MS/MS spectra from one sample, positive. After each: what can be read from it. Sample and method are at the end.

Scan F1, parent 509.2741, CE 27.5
55.055 366 C4H7+
67.055 500 C5H7+
79.055 449 C6H7+
81.034 667 C5H5O+
81.071 603 C6H9+
83.050 206 C5H7O+
83.086 372 C6H11+
85.029 282 C4H5O2+
91.055 632 C7H7+
93.070 490 C7H9+
95.050 354 C6H7O+
95.086 238 C7H11+
99.008 217 C4H3O3+
105.070 533 C8H9+
107.049 158 C7H7O+
107.086 272 C8H11+
109.029 132 C6H5O2+
109.102 150 C8H13+
111.081 194 C7H11O+
119.086 266 C9H11+
121.101 178 C9H13+
129.070 140 C10H9+
131.086 202 C10H11+
133.101 574 C10H13+
147.117 168 C11H15+
151.112 150 C10H15O+
157.101 138 C12H13+
161.096 254 C11H13O+
175.112 166 C12H15O+
179.107 137 C11H15O2+
189.091 151 C12H13O2+
193.122 683 C12H17O2+
211.133 756 C12H19O3+
225.112 170 C12H17O4+
227.127 132 C12H19O4+
509.274 999 C27H41O9+ (precursor)
Annotation: Best ion formula, uncertain: C27H41O9+. (p = 0.79).

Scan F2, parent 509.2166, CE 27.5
67.055 103 C5H7+
79.055 114 C6H7+
81.070 173 C6H9+
91.055 160 C7H7+
93.070 127 C7H9+
95.086 109 C7H11+
105.070 115 C8H9+
107.049 71 C7H7O+
107.086 97 C8H11+
109.101 115 C8H13+
119.086 73 C9H11+
121.065 82 C8H9O+
121.101 85 C9H13+
122.036 103 C7H6O2+•
125.096 90 C8H13O+
129.070 73 C10H9+
137.060 999 C8H9O2+
151.075 355 C9H11O2+
161.060 404 C10H9O2+
161.096 73 C11H13O+
163.076 105 C10H11O2+
165.091 165 C10H13O2+
167.070 84 C9H11O3+
175.075 135 C11H11O2+
177.090 95 C11H13O2+
189.091 247 C12H13O2+
195.065 100 C10H11O4+
195.101 224 C11H15O3+
207.101 154 C12H15O3+
219.102 127 C13H15O3+
265.085 90 C17H13O3+
277.085 144 C18H13O3+
297.112 133 C18H17O4+
311.128 117 C19H19O4+
473.288 96
491.301 164
Annotation: Likely formula C29H32O8 ([M+H]+, ion C29H33O8+). (p = 0.77).

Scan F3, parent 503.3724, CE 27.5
53.039 55 C4H5+
55.055 431 C4H7+
57.071 178 C4H9+
67.055 156 C5H7+
69.071 441 C5H9+
71.086 123 C5H11+
79.055 126 C6H7+
81.034 999 C5H5O+
81.070 106 C6H9+
83.050 45 C5H7O+
83.086 549 C6H11+
85.102 59 C6H13+
91.055 180 C7H7+
93.070 82 C7H9+
95.050 267 C6H7O+
95.086 49 C7H11+
97.102 356 C7H13+
105.070 155 C8H9+
107.050 51 C7H7O+
107.086 47 C8H11+
111.081 89 C7H11O+
111.117 105 C8H15+
119.086 103 C9H11+
121.101 45 C9H13+
129.070 100 C10H9+
131.086 75 C10H11+
133.065 35
133.101 62 C10H13+
142.078 27
147.117 60 C11H15+
149.096 35
157.101 91 C12H13+
175.112 115 C12H15O+
193.122 429 C12H17O2+
249.148 95 C15H21O3+
503.374 948 C31H51O5+ (precursor)
Annotation: Best ion formula, uncertain: C31H51O5+. (p = 0.90).

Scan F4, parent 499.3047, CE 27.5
55.055 232 C4H7+
67.055 384 C5H7+
69.071 778 C5H9+
79.055 187 C6H7+
81.070 505 C6H9+
91.055 288 C7H7+
93.070 535 C7H9+
95.086 999 C7H11+
97.029 266 C5H5O2+
97.065 351 C6H9O+
99.008 190 C4H3O3+
105.070 423 C8H9+
107.086 508 C8H11+
109.101 365 C8H13+
111.081 157 C7H11O+
119.086 528 C9H11+
121.101 498 C9H13+
123.008 641
123.080 231 C8H11O+
123.117 161 C9H15+
131.086 347 C10H11+
133.101 368 C10H13+
135.117 189 C10H15+
145.101 375 C11H13+
147.116 278 C11H15+
149.133 162 C11H17+
157.101 179 C12H13+
159.117 376 C12H15+
161.096 170 C11H13O+
171.117 198 C13H15+
173.132 222 C13H17+
193.086 519 C11H13O3+
201.127 168 C14H17O+
211.096 509 C11H15O4+
367.263 333 C25H35O2+
385.275 191 C25H37O3+
Annotation: Best ion formula, uncertain: C30H43O6+. (p = 0.88).

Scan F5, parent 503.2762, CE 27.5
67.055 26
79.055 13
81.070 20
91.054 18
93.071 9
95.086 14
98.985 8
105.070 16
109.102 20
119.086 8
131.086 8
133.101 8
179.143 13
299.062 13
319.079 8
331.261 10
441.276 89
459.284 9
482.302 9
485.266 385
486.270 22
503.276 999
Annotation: Precursor loses H2O to 485.266. Candidate ion formulas, none certain: C30H40NaO5+ (79% of fragment height); C27H39N2O7+ (78% of fragment height). Top candidate: [M+Na]+ of C30H40O5. Assuming C30H40NaO5+: peaks explained: 485.266 C30H38NaO4+, 441.276 C29H38NaO2+, 109.102 C8H13+, 105.070 C8H9+, 91.054 C7H7+, 81.070 C6H9+, 67.055 C5H7+. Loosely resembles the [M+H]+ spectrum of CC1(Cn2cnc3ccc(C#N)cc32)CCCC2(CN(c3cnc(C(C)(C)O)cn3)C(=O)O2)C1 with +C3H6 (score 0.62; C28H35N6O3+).

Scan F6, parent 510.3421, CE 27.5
57.071 29 C4H9+
58.066 18
65.039 30 C5H5+
70.066 154 C4H8N+
72.081 15
84.081 15
86.097 31 C5H12N+
88.076 31 C4H10NO+
132.102 59 C6H14NO2+
146.118 77 C7H16NO2+
149.023 561 C8H5O3+
193.049 575 C10H9O4+
212.238 15
237.075 702 C12H13O5+
256.263 40 C16H34NO+
281.101 24
300.290 305 C18H38NO2+
448.306 41 C26H42NO5+ (C2H6O2 lost)
510.342 999 C28H48NO7+ (precursor)
Annotation: Best ion formula, uncertain: C28H48NO7+. (p = 0.64).
Structure candidates for C28H47NO7 [M+H]+, most likely first: CCCCCCCCCCCCN(CCOCCO)CCOC(=O)c1ccc(C(=O)OCCO)cc1 (in silico) (0.17); not listed (0.83)

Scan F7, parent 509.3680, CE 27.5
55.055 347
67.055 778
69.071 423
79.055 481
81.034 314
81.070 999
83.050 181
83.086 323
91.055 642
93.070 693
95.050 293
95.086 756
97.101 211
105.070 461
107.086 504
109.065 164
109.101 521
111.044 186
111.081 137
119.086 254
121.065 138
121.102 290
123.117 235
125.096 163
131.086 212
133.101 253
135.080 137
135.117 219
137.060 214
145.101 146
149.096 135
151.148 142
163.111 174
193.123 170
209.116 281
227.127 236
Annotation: By mass alone: 163.111 C11H15O+, 151.148 C11H19+, 145.101 C11H13+, 135.117 C10H15+, 135.080 C9H11O+, 133.101 C10H13+, 131.086 C10H11+, 125.096 C8H13O+, 123.117 C9H15+, 121.102 C9H13+, 121.065 C8H9O+, 119.086 C9H11+, 111.081 C7H11O+, 111.044 C6H7O2+, 109.101 C8H13+, 109.065 C7H9O+, 107.086 C8H11+, 105.070 C8H9+, 97.101 C7H13+, 95.086 C7H11+, 95.050 C6H7O+, 93.070 C7H9+, 91.055 C7H7+, 83.050 C5H7O+, 81.070 C6H9+, 81.034 C5H5O+, 79.055 C6H7+. Commonly read as 91.055 (benzyl or tropylium), though other structures fit.

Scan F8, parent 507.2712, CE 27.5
55.055 116 C4H7+
57.034 94 C3H5O+
67.055 450 C5H7+
69.071 118 C5H9+
70.944 57
79.055 254 C6H7+
81.071 499 C6H9+
91.055 135 C7H7+
93.070 297 C7H9+
95.086 339 C7H11+
98.985 619 H4O4P+
105.070 160 C8H9+
107.086 179 C8H11+
109.101 195 C8H13+
119.086 129 C9H11+
121.101 111 C9H13+
131.086 99 C10H11+
135.117 94 C10H15+
145.101 66 C11H13+
147.080 36
147.116 57 C11H15+
149.132 48 C11H17+
155.010 56 C3H8O5P+
159.117 51 C12H15+
161.132 52 C12H17+
173.021 119 C3H10O6P+
173.133 51 C13H17+
184.073 44
221.154 85 C14H21O2+
229.143 38
243.211 55 C18H27+
261.222 73 C18H29O+
317.248 61 C21H33O2+
335.258 999 C21H35O3+
336.262 43
489.360 54
Annotation: Likely the lipid LPG 18:3 (C24H43O9P, [M+H]+). (p = 0.89).

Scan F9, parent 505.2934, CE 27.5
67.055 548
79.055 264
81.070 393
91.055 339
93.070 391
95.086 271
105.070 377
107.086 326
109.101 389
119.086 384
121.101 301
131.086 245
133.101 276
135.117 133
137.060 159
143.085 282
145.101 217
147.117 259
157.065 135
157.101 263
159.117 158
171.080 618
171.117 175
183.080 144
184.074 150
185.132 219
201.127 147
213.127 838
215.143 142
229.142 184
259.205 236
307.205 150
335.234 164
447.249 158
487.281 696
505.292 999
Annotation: By mass alone: 171.117 C13H15+, 159.117 C12H15+, 157.101 C12H13+, 147.117 C11H15+, 145.101 C11H13+, 143.085 C11H11+, 135.117 C10H15+, 133.101 C10H13+, 131.086 C10H11+, 121.101 C9H13+, 119.086 C9H11+, 109.101 C8H13+, 107.086 C8H11+, 105.070 C8H9+, 95.086 C7H11+, 93.070 C7H9+, 91.055 C7H7+, 81.070 C6H9+, 79.055 C6H7+. Commonly read as 91.055 (benzyl or tropylium), though other structures fit.

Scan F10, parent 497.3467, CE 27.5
55.055 25
67.055 66 C5H7+
69.071 26
71.050 31
79.055 41 C6H7+
81.034 27
81.070 78 C6H9+
83.050 23
91.055 53 C7H7+
93.070 118 C7H9+
95.050 21
95.086 56 C7H11+
105.070 30
107.086 41 C8H11+
109.102 52 C8H13+
119.086 29
121.065 33
121.101 29
123.117 22
135.117 32
139.075 50 C8H11O2+
149.060 57 C9H9O2+
151.075 22
167.070 999 C9H11O3+
193.122 24
211.133 24
375.251 20
443.316 32
Annotation: Best ion formula, uncertain: C28H49O7+. (p = 0.71).

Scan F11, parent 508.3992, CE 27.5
55.055 146 C4H7+
57.071 92 C4H9+
67.055 321 C5H7+
69.071 185 C5H9+
71.086 57 C5H11+
79.055 92 C6H7+
81.070 379 C6H9+
82.074 66
83.086 99 C6H11+
85.065 83 C5H9O+
91.055 77 C7H7+
93.070 207 C7H9+
95.086 330 C7H11+
97.102 101 C7H13+
105.070 54 C8H9+
107.086 88 C8H11+
109.101 282 C8H13+
119.086 54 C9H11+
123.117 117 C9H15+
135.117 48 C10H15+
137.060 77 C8H9O2+
137.132 84 C10H17+
145.101 50 C11H13+
149.060 51 C9H9O2+
151.076 218 C9H11O2+
165.055 86 C9H9O3+
165.092 58 C10H13O2+
167.070 999 C9H11O3+
189.091 73 C12H13O2+
203.107 53 C13H15O2+
207.101 70 C12H15O3+
336.259 48
398.308 49
427.320 288 C28H43O3+ (C2H11NO2 lost)
445.330 709 C28H45O4+ (C2H9NO lost)
490.358 146
Annotation: Likely formula C30H50O5 ([M+NH4]+, ion C30H54NO5+). (p = 0.82).

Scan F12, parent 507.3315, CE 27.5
55.055 26
67.055 58 C5H7+
79.055 31
81.070 71 C6H9+
83.050 22
91.055 29
93.070 38
95.049 24
95.086 85 C7H11+
105.070 27
107.086 33
109.101 77 C8H13+
119.086 47 C9H11+
121.101 34
122.073 21
123.081 21
123.117 35
137.060 47 C8H9O2+
137.096 132 C9H13O+
141.091 23
151.075 27
165.091 999 C10H13O2+
166.094 39
187.096 23
365.139 34
489.284 23
Annotation: Likely formula C29H46O7 ([M+H]+, ion C29H47O7+). Class: Prenol lipids. (p = 0.80).

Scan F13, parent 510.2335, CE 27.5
57.034 43 C3H5O+
69.034 45 C4H5O+
71.050 159 C4H7O+
73.029 41 C3H5O2+
81.070 69 C6H9+
85.029 201 C4H5O2+
91.055 73 C7H7+
95.086 41 C7H11+
103.055 58 C8H7+
105.070 36
117.070 35
121.065 40 C8H9O+
122.036 68
129.054 73 C6H9O3+
131.049 180 C9H7O+
137.060 807 C8H9O2+
138.063 151
149.059 49 C9H9O2+
151.075 257 C9H11O2+
152.079 46
161.059 40 C10H9O2+
163.039 69 C9H7O3+
163.075 440 C10H11O2+
165.091 42 C10H13O2+
175.075 51 C11H11O2+
177.091 999 C11H13O2+
189.091 60 C12H13O2+
195.080 37
221.117 169 C13H17O3+
227.107 44 C15H15O2+
255.102 47 C16H15O3+
287.127 59 C17H19O4+
313.142 84 C19H21O4+
331.154 227 C19H23O5+
368.156 41 C14H26NO10+
492.212 39
Annotation: [M+NH4]+ of C25H32O10; a weak lead is COc1cc(C2Oc3c(OC)cc(CCCO)cc3C2COC2OCC(O)C(O)C2O)ccc1O or something close to it. (p = 0.52).
Structure candidates for C25H32O10 [M+NH4]+, most likely first: COc1cc(C2Oc3c(OC)cc(CCCO)cc3C2COC2OCC(O)C(O)C2O)ccc1O (0.37); COc1cc(C2Oc3c(OC)cc(CCCO)cc3C2COC2OC(CO)C(O)C2O)ccc1O (0.03); COc1cc(C2Oc3c(OC)cc(CCCOC4OCC(O)C(O)C4O)cc3C2CO)ccc1O (in silico) (0.03); not listed (0.57)

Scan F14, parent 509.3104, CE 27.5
55.055 573 C4H7+
67.055 724 C5H7+
69.071 308 C5H9+
71.050 281 C4H7O+
79.055 999 C6H7+
81.034 362 C5H5O+
81.070 840 C6H9+
83.086 302 C6H11+
91.055 636 C7H7+
93.070 827 C7H9+
95.050 784 C6H7O+
95.086 389 C7H11+
97.102 406 C7H13+
105.070 423 C8H9+
107.049 547 C7H7O+
107.086 606 C8H11+
109.065 610 C7H9O+
109.101 243 C8H13+
117.070 254 C9H9+
119.086 270 C9H11+
121.065 374 C8H9O+
121.101 486 C9H13+
125.096 352 C8H13O+
131.086 418 C10H11+
135.080 289 C9H11O+
189.112 239 C9H17O4+
199.133 280 C11H19O3+
219.138 418 C14H19O2+
227.126 240
293.174 285 C17H25O4+
367.227 438
385.237 405
459.274 492 C27H39O6+ (CH6O2 lost)
477.284 446 C27H41O7+ (CH4O lost)
491.300 357 C28H43O7+ (H2O lost)
509.317 272 C28H45O8+ (precursor)
Annotation: Best ion formula, uncertain: C28H45O8+. (p = 0.78).

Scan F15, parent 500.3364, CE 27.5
55.055 184 C4H7+
67.055 468 C5H7+
69.953 570
79.055 249 C6H7+
81.070 326 C6H9+
91.054 388 C7H7+
93.070 466 C7H9+
95.086 999 C7H11+
105.070 356 C8H9+
107.086 329 C8H11+
117.070 174 C9H9+
119.086 571 C9H11+
121.101 189 C9H13+
128.168 161
131.085 342 C10H11+
143.085 274 C11H11+
145.100 483 C11H13+
147.117 203 C11H15+
155.086 211 C12H11+
157.101 468 C12H13+
159.117 209 C12H15+
191.106 218 C12H15O2+
217.122 183 C14H17O2+
249.164 233 C19H21+
257.154 188 C17H21O2+
285.183 300
343.771 174
389.247 310 C27H33O2+
392.343 151 C29H44+•
407.258 655 C27H35O3+ (C3H11NO2 lost)
425.268 863 C27H37O4+ (C3H9NO lost)
Annotation: Best ion formula, uncertain: C30H46NO5+. (p = 0.83).

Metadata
Source given for the study: Kadsura longipedunculata
Mass spectrometer: Q Exactive
Project: Reference metabolome of Kadsura longipedunculata, several tissues, redundant spectra removed
